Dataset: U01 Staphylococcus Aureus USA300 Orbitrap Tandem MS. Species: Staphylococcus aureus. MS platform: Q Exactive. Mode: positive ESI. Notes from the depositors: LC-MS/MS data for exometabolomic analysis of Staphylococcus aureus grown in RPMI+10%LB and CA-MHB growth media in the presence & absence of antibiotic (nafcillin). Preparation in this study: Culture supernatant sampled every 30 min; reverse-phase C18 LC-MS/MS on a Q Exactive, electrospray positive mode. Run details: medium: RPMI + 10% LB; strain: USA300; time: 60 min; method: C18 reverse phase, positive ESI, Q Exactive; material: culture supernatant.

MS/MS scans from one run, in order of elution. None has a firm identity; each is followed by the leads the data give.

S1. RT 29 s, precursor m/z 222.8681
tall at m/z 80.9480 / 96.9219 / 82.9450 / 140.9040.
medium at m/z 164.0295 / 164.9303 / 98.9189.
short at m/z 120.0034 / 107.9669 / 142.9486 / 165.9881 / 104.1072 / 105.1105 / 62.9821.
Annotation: Likely inorganic or metal-containing ion. Confidence 0.80.

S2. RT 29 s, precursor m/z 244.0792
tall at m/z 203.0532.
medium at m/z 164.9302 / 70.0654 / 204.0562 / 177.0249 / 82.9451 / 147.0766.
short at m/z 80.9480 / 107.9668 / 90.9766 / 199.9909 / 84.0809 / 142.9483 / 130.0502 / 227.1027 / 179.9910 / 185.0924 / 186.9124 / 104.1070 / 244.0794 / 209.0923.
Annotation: Tentative composition C8H15NNaO6+. This spectrum alone may not be enough to confirm it. Confidence 0.59.
Possible structures for C8H15NO6 [M+Na]+ (probability): CN(C=O)C1C(O)OC(CO)C(O)C1O: 0.13 | N-acetylglucosamine, CC(=O)NC1C(O)OC(CO)C(O)C1O: 0.05 | something else: 0.82
Annotated peaks: 70.0654 = C4H8N+ | 203.0532 = C6H12NaO6+ (loss of C2H3N) | 244.0794 = C8H15NNaO6+ precursor

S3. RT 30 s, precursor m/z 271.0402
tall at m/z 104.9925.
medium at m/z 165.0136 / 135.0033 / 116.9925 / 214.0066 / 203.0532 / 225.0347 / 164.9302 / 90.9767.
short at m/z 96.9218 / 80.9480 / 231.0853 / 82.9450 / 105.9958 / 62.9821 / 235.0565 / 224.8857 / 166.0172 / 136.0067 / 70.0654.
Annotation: Losses from the precursor: CH2O2 to 225.0347, C6H12O6 to 90.9767. Tentative formulas, best first: C8H16O6PS+, score 0.18. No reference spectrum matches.

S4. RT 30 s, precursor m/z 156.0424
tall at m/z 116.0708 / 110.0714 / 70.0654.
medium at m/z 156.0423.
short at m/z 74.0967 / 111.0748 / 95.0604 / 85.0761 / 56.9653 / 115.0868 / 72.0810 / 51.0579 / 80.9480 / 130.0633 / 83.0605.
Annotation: Tentative composition C5H11KNO2+. Confidence 0.53.
Possible structures for C5H11NO2 [M+K]+ (probability): VALINE, CC(C)C(N)C(=O)O: 0.44 | something else: 0.56
Annotated peaks: 70.0654 = C4H8N+ (loss of CH3KO2) | 116.0708 = C5H10NO2+ (loss of HK) | 156.0423 = C5H11KNO2+ precursor

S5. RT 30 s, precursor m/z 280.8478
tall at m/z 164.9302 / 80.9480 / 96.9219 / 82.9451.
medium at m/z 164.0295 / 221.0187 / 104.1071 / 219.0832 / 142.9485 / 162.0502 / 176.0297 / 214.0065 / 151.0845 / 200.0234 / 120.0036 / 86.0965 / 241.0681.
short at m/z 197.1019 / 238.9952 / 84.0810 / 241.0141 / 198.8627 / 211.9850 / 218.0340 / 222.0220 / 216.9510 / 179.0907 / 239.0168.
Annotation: Formula: undetermined. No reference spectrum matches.

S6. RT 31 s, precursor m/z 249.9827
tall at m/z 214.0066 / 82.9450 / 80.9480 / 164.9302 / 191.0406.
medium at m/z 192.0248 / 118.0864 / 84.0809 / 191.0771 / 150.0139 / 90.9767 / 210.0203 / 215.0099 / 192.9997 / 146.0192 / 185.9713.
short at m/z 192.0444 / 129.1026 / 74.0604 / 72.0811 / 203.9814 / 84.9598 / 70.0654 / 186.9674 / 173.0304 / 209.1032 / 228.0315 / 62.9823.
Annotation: Losses from the precursor: HCl to 214.0066. Formula: undetermined. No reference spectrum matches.

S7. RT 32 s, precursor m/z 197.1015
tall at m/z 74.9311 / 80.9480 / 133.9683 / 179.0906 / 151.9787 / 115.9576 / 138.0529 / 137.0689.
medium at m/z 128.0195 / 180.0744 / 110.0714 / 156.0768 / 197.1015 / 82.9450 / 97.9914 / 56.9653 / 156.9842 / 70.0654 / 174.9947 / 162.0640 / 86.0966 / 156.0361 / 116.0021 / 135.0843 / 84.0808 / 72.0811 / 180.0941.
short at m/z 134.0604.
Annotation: Ion C6H14N4NaO2+, likely [M+Na]+ of C6H14N4O2; structure open. Some main peaks are unassigned, so the spectrum may be mixed.

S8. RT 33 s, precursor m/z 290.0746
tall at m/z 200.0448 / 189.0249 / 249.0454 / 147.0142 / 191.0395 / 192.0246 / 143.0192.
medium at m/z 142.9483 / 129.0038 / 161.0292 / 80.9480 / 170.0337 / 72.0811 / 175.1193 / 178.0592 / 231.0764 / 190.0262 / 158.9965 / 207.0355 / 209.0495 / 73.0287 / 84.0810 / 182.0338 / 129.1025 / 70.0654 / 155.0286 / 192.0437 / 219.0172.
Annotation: Low-mass fragments fit 84.0810 C5H10N+, 73.0287 C3H5O2+, 72.0811 C4H10N+, 70.0654 C4H8N+. Formula: undetermined. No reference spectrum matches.

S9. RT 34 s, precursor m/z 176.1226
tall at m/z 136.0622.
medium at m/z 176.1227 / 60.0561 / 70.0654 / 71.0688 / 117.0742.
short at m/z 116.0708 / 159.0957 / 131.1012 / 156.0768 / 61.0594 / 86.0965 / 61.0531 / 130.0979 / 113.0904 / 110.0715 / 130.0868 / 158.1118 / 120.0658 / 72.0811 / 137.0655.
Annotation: The ion is C6H15N4O2+. What was isolated is the M+1 isotope of that ion.

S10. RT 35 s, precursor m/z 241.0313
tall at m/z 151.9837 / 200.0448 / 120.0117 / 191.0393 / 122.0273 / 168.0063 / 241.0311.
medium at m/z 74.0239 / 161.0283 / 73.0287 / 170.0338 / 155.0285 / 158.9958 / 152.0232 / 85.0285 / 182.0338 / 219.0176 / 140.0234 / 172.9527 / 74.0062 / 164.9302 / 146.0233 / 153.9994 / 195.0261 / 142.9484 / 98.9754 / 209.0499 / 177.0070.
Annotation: Likely Cystine, NC(CSSCC(N)C(=O)O)C(=O)O or a close isomer (C6H12N2O4S2, [M+H]+).

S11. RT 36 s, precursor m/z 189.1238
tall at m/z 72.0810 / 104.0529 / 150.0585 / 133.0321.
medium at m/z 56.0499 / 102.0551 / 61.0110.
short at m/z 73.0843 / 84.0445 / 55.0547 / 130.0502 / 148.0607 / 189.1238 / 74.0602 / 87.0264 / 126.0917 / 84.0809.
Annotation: Ion C8H17N2O3+, likely [M+H]+ of C8H16N2O3; structure open. Some main peaks are unassigned, so the spectrum may be mixed.

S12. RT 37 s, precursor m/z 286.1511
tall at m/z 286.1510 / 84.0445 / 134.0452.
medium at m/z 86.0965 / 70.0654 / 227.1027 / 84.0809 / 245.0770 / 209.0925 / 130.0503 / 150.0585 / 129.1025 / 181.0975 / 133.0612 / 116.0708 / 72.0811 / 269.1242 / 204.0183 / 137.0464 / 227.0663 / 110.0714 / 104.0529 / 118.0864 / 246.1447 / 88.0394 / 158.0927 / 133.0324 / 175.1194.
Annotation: Ion C11H20N5O4+, likely [M+H]+ of C11H19N5O4; structure open. Class: Carboxylic acids and derivatives. Confidence 0.78.
Possible structures for C11H19N5O4 [M+H]+ (probability): cyclo(L-arginyl-glutamyl), N=C(N)NCCCC1NC(=O)C(CCC(=O)O)NC1=O: 0.13 | NC(N)=NCCCC(NC(=O)C1CCC(=O)N1)C(=O)O: 0.08 | something else: 0.79
Annotated peaks: 70.0654 = C4H8N+ | 72.0811 = C4H10N+ | 84.0445 = C4H6NO+ | 84.0809 = C5H10N+ | 86.0965 = C5H12N+ | 88.0394 = C3H6NO2+ | 110.0714 = C5H8N3+ | 116.0708 = C5H10NO2+ | 118.0864 = C5H12NO2+ | 129.1025 = C6H13N2O+ | 130.0503 = C5H8NO3+ | 133.0612 = C4H9N2O3+ | 134.0452 = C4H8NO4+ | 137.0464 = C5H5N4O+ | 158.0927 = C6H12N3O2+ | 175.1194 = C6H15N4O2+ | 181.0975 = C9H13N2O2+ | 209.0925 = C10H13N2O3+ (loss of CH7N3O) | 227.1027 = C10H15N2O4+ (loss of CH5N3) | 246.1447 = C10H20N3O4+ (loss of CN2) | 269.1242 = C11H17N4O4+ (loss of NH3) | 286.1510 = C11H20N5O4+ precursor

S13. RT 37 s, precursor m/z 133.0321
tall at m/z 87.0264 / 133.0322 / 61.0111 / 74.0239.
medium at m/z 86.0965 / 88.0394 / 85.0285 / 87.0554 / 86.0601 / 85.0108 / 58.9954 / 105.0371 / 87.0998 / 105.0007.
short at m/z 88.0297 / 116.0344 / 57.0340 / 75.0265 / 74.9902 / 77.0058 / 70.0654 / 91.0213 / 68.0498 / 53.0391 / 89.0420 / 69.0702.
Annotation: Losses from the precursor: CH2O2 to 87.0264, CH4S to 85.0285. Low-mass fragments fit 87.0554 C3H7N2O+, 85.0285 C4H5O2+. Formula: undetermined. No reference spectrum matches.

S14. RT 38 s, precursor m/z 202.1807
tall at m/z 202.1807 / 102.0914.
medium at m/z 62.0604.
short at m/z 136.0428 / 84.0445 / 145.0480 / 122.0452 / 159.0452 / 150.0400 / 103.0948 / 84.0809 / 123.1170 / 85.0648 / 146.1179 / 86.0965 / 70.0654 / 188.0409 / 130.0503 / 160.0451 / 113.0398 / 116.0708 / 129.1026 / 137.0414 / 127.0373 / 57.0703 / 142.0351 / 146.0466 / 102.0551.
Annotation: [M+H]+ of C11H23NO2; a weak lead is 4-Hydroxy-1-(2-hydroxyethyl)-2,2,6,6-tetramethylpiperidine, CC1(C)CC(O)CC(C)(C)N1CCO or something close to it. Confidence 0.69.
Possible structures for C11H23NO2 [M+H]+ (probability): 4-Hydroxy-1-(2-hydroxyethyl)-2,2,6,6-tetramethylpiperidine, CC1(C)CC(O)CC(C)(C)N1CCO: 0.30 | 1-hydroxy-2,2,6-trimethyl-6-propylpiperidin-4-ol, CCCC1(C)CC(O)CC(C)(C)N1O: 0.06 | 1-(2-hydroxyethyl)-2,2,5,5-tetramethylpiperidin-4-ol, CC1(C)CN(CCO)C(C)(C)CC1O: 0.05 | something else: 0.59
Annotated peaks: 62.0604 = C2H8NO+ | 84.0445 = C4H6NO+ | 84.0809 = C5H10N+ | 85.0648 = C5H9O+ | 102.0914 = C5H12NO+ | 123.1170 = C9H15+ (loss of C2H9NO2) | 146.1179 = C7H16NO2+ (loss of C4H8) | 202.1807 = C11H24NO2+ precursor

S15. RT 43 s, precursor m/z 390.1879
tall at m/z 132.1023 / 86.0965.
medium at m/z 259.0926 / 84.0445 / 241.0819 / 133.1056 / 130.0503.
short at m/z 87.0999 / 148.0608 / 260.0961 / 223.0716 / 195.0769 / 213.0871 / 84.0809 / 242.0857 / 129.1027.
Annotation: [M+H]+ of C16H27N3O8; a weak lead is Glu-Glu-Ile, CCC(C)C(NC(=O)C(CCC(=O)O)NC(=O)C(N)CCC(=O)O)C(=O)O or something close to it. Confidence 0.50.
Possible structures for C16H27N3O8 [M+H]+ (probability): Glu-Glu-Ile, CCC(C)C(NC(=O)C(CCC(=O)O)NC(=O)C(N)CCC(=O)O)C(=O)O: 0.30 | Glu-Glu-Leu, CC(C)CC(NC(=O)C(CCC(=O)O)NC(=O)C(N)CCC(=O)O)C(=O)O: 0.10 | Glu-Ile-Glu, CCC(C)C(NC(=O)C(N)CCC(=O)O)C(=O)NC(CCC(=O)O)C(=O)O: 0.03 | something else: 0.57
Annotated peaks: 84.0445 = C4H6NO+ | 86.0965 = C5H12N+ | 130.0503 = C5H8NO3+ | 132.1023 = C6H14NO2+ | 241.0819 = C10H13N2O5+ | 259.0926 = C10H15N2O6+

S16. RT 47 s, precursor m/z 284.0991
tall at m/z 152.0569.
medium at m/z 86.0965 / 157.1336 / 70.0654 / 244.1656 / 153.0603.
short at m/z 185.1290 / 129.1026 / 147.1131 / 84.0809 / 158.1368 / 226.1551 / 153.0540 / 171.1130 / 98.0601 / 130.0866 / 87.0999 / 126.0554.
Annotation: [M+H]+ of C10H13N5O5; a weak lead is Guanosine, Nc1nc2c(ncn2C2OC(CO)C(O)C2O)c(=O)[nH]1 or something close to it. Class: Purine nucleosides. Confidence 0.54.
Possible structures for C10H13N5O5 [M+H]+ (probability): Guanosine, Nc1nc2c(ncn2C2OC(CO)C(O)C2O)c(=O)[nH]1: 0.36 | Crotonoside, Nc1nc(O)nc2c1ncn2C1OC(CO)C(O)C1O: 0.04 | something else: 0.60
Annotated peaks: 70.0654 = C4H8N+ | 152.0569 = C5H6N5O+

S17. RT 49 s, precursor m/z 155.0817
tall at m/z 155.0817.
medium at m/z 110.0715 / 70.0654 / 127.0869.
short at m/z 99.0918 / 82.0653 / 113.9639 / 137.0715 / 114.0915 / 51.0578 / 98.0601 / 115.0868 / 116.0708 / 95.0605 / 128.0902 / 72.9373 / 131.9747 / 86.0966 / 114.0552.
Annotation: The ion is C7H11N2O2+. Confidence 1.00.
Possible structures (probability): Cyclo-prolylglycine, O=C1NCC(=O)N2CCCC12 as [M+H]+: 0.38 | Glycyl-L-proline, NCC(=O)N1CCCC1C(=O)O as [M+H-H2O]+: 0.08 | something else: 0.54
Annotated peaks: 70.0654 = C4H8N+ (loss of C3H3NO2) | 82.0653 = C5H8N+ (loss of C2H3NO2) | 95.0605 = C5H7N2+ (loss of C2H4O2) | 98.0601 = C5H8NO+ (loss of C2H3NO) | 99.0918 = C5H11N2+ (loss of C2O2) | 114.0552 = C5H8NO2+ (loss of C2H3N) | 116.0708 = C5H10NO2+ (loss of C2HN) | 127.0869 = C6H11N2O+ (loss of CO) | 137.0715 = C7H9N2O+ (loss of H2O) | 155.0817 = C7H11N2O2+ precursor

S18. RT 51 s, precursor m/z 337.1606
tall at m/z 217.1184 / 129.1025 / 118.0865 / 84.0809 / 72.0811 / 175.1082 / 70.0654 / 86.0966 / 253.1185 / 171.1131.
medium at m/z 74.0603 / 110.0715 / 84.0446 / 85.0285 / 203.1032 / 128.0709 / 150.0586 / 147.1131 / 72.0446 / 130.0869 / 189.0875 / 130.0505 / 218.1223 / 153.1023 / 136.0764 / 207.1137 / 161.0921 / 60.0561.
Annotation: Ion C13H25N2O8+, likely [M+H]+ of C13H24N2O8; structure open. Confidence 0.89.
Annotated peaks: 70.0654 = C4H8N+ | 72.0446 = C3H6NO+ | 72.0811 = C4H10N+ | 74.0603 = C3H8NO+ | 84.0446 = C4H6NO+ | 84.0809 = C5H10N+ | 85.0285 = C4H5O2+ | 86.0966 = C5H12N+ | 118.0865 = C5H12NO2+ | 128.0709 = C6H10NO2+ | 129.1025 = C6H13N2O+ | 130.0505 = C5H8NO3+ | 130.0869 = C6H12NO2+ | 136.0764 = C8H10NO+ | 147.1131 = C6H15N2O2+ | 153.1023 = C8H13N2O+ | 161.0921 = C6H13N2O3+ | 171.1131 = C8H15N2O2+ | 175.1082 = C7H15N2O3+ | 189.0875 = C7H13N2O4+ | 203.1032 = C8H15N2O4+ | 207.1137 = C11H15N2O2+ | 217.1184 = C9H17N2O4+ | 253.1185 = C12H17N2O4+ (loss of CH8O4)

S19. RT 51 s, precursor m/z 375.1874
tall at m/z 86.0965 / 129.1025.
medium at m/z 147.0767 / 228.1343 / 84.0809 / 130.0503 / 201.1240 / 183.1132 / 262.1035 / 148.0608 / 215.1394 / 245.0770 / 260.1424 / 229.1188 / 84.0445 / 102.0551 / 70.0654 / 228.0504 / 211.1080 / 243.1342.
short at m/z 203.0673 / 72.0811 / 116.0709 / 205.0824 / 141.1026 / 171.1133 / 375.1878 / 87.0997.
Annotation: [M+H]+ of C15H26N4O7; a weak lead is Ile-Glu-Asn, CCC(C)C(N)C(=O)NC(CCC(=O)O)C(=O)NC(CC(N)=O)C(=O)O or something close to it. Confidence 0.50.
Annotated peaks: 70.0654 = C4H8N+ | 72.0811 = C4H10N+ | 84.0445 = C4H6NO+ | 84.0809 = C5H10N+ | 86.0965 = C5H12N+ | 102.0551 = C4H8NO2+ | 116.0709 = C5H10NO2+ | 129.1025 = C6H13N2O+ | 130.0503 = C5H8NO3+ | 147.0767 = C5H11N2O3+ | 148.0608 = C5H10NO4+ | 183.1132 = C9H15N2O2+ | 201.1240 = C9H17N2O3+ | 203.0673 = C7H11N2O5+ | 211.1080 = C10H15N2O3+ | 215.1394 = C10H19N2O3+ | 228.0504 = C9H10NO6+ | 228.1343 = C10H18N3O3+ | 229.1188 = C10H17N2O4+ | 243.1342 = C11H19N2O4+ | 245.0770 = C9H13N2O6+ | 262.1035 = C9H16N3O6+ | 375.1878 = C15H27N4O7+ precursor
